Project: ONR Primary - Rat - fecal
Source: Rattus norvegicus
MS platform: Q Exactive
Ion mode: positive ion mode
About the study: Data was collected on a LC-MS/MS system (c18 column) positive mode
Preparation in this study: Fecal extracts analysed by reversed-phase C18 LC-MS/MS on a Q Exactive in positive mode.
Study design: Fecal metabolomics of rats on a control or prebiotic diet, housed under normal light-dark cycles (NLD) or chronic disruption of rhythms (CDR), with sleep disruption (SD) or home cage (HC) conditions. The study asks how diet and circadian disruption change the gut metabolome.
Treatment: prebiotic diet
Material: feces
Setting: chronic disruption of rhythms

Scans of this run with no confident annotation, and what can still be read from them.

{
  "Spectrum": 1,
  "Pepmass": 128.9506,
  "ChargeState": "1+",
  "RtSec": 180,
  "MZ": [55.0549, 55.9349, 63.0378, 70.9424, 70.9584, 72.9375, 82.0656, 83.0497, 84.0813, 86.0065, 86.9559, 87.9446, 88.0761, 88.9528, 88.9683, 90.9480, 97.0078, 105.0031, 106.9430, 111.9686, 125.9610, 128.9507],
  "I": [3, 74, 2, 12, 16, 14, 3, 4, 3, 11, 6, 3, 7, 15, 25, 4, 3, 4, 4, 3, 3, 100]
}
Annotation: Reads as inorganic or metal-containing ion. Estimated probability 0.80.

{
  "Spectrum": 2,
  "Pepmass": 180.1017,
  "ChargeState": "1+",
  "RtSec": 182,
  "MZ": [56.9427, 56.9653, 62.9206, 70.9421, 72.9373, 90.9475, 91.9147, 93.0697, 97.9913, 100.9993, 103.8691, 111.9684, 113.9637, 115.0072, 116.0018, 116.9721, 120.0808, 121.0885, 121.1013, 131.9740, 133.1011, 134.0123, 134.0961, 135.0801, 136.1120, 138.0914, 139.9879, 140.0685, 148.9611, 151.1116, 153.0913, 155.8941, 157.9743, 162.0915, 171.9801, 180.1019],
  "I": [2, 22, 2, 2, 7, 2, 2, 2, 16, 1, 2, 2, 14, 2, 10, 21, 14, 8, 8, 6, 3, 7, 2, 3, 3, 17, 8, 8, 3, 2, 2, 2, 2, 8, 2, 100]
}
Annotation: The ion is C10H14NO2+. This scan alone may not settle the call.

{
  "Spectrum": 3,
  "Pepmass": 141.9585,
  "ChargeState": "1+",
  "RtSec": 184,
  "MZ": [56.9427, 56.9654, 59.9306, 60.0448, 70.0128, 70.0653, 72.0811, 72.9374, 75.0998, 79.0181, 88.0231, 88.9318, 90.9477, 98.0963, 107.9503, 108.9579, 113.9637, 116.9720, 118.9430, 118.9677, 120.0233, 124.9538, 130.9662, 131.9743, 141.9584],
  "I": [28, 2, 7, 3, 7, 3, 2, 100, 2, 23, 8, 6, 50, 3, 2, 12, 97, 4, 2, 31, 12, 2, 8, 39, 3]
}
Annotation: Reads as inorganic or metal-containing ion. Estimated probability 0.80.

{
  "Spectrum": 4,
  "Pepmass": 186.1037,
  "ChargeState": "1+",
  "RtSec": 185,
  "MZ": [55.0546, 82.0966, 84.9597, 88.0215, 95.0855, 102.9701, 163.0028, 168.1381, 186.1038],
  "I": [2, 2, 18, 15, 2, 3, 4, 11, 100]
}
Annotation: Small ions: 95.0855 C7H11+, 55.0546 C4H7+.

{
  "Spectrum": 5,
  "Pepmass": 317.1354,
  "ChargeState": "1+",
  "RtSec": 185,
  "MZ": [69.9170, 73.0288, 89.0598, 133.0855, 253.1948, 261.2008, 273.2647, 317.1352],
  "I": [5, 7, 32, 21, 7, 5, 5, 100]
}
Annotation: The ion is C16H22NaO5+. This scan alone may not settle the call. Estimated probability 0.90.
Annotated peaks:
- 317.1352 = precursor
- 133.0855 = C6H13O3+ loss of C10H9NaO2
- 89.0598 = C4H9O2+
- 73.0288 = C3H5O2+

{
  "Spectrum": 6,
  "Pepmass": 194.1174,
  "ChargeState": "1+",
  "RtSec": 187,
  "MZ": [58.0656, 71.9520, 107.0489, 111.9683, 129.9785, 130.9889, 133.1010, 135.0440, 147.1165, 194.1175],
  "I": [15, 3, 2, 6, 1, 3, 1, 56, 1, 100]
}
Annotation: Tentatively (4-carboxyphenyl)methyl-trimethylazanium, C[N+](C)(C)Cc1ccc(C(=O)O)cc1 or a related isomer (C11H16NO2, [M]+). Estimated probability 0.52.
Annotated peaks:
- 194.1175 = precursor
- 135.0440 = C8H7O2+ loss of C3H9N
- 58.0656 = C3H8N+ loss of C8H8O2
Candidates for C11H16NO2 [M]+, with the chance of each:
- 0.48 (4-carboxyphenyl)methyl-trimethylazanium, C[N+](C)(C)Cc1ccc(C(=O)O)cc1
- 0.06 (3-carboxyphenyl)methyl-trimethylazanium, C[N+](C)(C)Cc1cccc(C(=O)O)c1
- 0.46 none of these

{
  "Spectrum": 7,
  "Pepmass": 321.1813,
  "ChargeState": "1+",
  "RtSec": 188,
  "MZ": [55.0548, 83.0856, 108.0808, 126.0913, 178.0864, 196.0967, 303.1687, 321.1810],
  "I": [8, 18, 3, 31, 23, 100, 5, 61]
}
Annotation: Best ion formula, uncertain: C17H25N2O4+. Estimated probability 0.81.
Annotated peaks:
- 321.1810 = precursor
- 196.0967 = C10H14NO3+ loss of C7H11NO
- 178.0864 = C10H12NO2+ loss of C7H13NO2
- 126.0913 = C7H12NO+ loss of C10H13NO3
- 83.0856 = C6H11+
- 55.0548 = C4H7+

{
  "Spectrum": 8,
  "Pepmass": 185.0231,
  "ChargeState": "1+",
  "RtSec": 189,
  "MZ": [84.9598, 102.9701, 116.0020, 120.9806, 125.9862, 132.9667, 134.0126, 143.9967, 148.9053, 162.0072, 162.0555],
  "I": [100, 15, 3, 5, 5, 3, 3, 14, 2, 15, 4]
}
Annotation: Likely calcium adduct ion: CaC5H9N2O3+. Estimated probability 0.93.

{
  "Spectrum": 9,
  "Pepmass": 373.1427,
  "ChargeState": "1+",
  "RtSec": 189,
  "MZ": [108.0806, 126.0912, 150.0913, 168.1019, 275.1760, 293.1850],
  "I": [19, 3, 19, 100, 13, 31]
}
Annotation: Ranked ion formulas (unconfirmed): C16H25N2O6S+ (score 0.51, explains 92%). Top candidate: [M+H]+ of C16H24N2O6S. Assuming C16H25N2O6S+: peaks explained: 293.1850 C16H25N2O3+, 275.1760 C16H23N2O2+, 168.1019 C9H14NO2+, 150.0913 C9H12NO+, 108.0806 C7H10N+.

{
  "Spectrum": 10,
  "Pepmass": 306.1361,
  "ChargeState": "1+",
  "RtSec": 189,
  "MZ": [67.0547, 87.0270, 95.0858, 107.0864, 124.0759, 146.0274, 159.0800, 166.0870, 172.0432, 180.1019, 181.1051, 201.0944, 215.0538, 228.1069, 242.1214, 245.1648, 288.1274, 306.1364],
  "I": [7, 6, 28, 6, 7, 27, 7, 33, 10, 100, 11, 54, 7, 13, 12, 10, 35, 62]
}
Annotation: C13H24NO5S+; most likely C13H23NO5S as [M+H]+. No structure assigned. This scan alone may not settle the call. Estimated probability 0.87.
Annotated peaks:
- 306.1364 = precursor
- 288.1274 = C13H22NO4S+ loss of H2O
- 242.1214 = C12H20NO2S+ loss of CH2O2 + H2O
- 201.0944 = C10H17O2S+ loss of C3H7NO3
- 180.1019 = C10H14NO2+ loss of C3H10O3S
- 172.0432 = C7H10NO2S+ loss of C6H14O3
- 166.0870 = C9H12NO2+ loss of C4H12O3S
- 159.0800 = C11H11O+ loss of C2H13NO4S
- 146.0274 = C5H8NO2S+ loss of C8H16O3
- 124.0759 = C7H10NO+ loss of C6H14O4S
- 107.0864 = C8H11+ loss of C5H13NO5S
- 95.0858 = C7H11+
- 87.0270 = C4H7S+
- 67.0547 = C5H7+

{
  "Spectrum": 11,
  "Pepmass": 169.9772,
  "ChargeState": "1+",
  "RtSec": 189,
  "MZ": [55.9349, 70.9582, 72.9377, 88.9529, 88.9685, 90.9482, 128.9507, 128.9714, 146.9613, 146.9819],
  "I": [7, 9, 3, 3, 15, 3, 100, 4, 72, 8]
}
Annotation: Reads as inorganic or metal-containing ion. Estimated probability 0.80.

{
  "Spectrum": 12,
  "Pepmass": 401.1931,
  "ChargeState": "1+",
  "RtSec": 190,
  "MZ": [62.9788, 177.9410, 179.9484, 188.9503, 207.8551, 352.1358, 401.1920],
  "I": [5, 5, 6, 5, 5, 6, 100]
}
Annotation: Best ion formula, uncertain: C21H30NaO6+. This scan alone may not settle the call.

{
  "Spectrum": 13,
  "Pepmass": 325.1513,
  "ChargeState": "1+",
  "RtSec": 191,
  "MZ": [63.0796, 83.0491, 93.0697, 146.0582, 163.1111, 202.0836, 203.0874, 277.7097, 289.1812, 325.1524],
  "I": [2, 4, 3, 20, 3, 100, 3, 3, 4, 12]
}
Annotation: Best ion formula, uncertain: C17H22N2NaO3+. This scan alone may not settle the call. Estimated probability 0.72.
Annotated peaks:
- 325.1524 = precursor
- 202.0836 = C10H13NNaO2+ loss of C7H9NO
- 146.0582 = C7H9NNaO+ loss of C10H13NO2

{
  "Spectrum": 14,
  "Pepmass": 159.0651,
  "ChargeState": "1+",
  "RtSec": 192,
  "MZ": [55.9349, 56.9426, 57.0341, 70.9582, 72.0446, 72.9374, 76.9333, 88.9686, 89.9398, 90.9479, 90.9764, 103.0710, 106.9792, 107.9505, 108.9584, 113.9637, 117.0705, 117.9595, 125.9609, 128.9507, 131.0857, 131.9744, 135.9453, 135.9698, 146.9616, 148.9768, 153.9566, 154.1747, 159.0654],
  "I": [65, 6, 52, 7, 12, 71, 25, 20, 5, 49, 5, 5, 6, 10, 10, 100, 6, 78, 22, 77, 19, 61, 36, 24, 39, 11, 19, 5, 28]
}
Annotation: Best ion formula, uncertain: C7H11O4+. This scan alone may not settle the call. Much of the strong signal is not assigned to this ion.

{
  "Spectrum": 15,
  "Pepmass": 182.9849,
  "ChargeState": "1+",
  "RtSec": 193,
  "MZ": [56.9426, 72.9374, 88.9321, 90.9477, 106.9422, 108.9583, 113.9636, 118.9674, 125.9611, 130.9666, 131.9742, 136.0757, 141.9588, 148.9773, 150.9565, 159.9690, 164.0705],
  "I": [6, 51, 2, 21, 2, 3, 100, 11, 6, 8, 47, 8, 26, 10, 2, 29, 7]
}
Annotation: Reads as inorganic or metal-containing ion. Estimated probability 0.80.

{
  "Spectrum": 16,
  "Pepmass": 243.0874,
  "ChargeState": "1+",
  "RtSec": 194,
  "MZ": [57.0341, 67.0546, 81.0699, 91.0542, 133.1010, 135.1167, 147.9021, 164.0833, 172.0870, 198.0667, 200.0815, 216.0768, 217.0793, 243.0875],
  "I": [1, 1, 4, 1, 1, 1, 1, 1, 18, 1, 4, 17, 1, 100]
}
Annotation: Likely lumichrome, Cc1cc2nc3[nH]c(=O)[nH]c(=O)c3nc2cc1C (C12H10N4O2, [M+H]+). Estimated probability 0.89.
Annotated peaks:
- 243.0875 = precursor
- 216.0768 = C11H10N3O2+ loss of HCN
- 200.0815 = C11H10N3O+ loss of HNCO
- 198.0667 = C11H8N3O+ loss of CH3NO
- 172.0870 = C10H10N3+ loss of C2HNO2
- 91.0542 = C7H7+ loss of C5H4N4O2
- 67.0546 = C5H7+ loss of C7H4N4O2
- 57.0341 = C3H5O+ loss of C9H6N4O
Candidates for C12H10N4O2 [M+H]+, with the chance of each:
- 0.89 lumichrome, Cc1cc2nc3[nH]c(=O)[nH]c(=O)c3nc2cc1C
- 0.11 none of these
